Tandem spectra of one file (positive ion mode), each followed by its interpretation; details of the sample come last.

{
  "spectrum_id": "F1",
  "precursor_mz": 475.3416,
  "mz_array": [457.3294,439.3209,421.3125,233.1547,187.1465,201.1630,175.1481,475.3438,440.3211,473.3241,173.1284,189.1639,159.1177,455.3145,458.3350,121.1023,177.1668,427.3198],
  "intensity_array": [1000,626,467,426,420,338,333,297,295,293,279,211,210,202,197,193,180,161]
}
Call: Mass differences fit H2O to 457.3294, 2 H2O to 439.3209. C29H47O5+; most likely C29H46O5 as [M+H]+. No structure assigned. RT 5.6 min.

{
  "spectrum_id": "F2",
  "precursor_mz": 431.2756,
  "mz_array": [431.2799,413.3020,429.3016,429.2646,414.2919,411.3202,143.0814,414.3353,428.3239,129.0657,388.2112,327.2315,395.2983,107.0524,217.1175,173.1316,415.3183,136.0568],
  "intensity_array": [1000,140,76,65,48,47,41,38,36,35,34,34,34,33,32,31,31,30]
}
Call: Mass differences fit HCl to 395.2983. Small ions: 173.1316 C13H17+, 143.0814 C6H11N2O2+, 129.0657 C5H9N2O2+. Formula: undetermined. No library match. RT 5.6 min.

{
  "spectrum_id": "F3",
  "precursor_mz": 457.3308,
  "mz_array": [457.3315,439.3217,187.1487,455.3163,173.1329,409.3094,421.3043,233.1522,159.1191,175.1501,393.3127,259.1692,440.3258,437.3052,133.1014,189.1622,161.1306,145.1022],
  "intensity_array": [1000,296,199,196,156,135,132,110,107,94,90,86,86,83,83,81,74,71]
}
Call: Mass differences fit H2O to 439.3217. C29H45O4+; most likely C29H44O4 as [M+H]+. No structure assigned. RT 5.6 min.

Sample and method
Organism or sample type: Mus musculus
MS platform: maXis
Preparation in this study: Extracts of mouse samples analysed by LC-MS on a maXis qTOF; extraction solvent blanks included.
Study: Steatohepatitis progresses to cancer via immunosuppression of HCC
Keywords: HCC, NAFLD, NASH
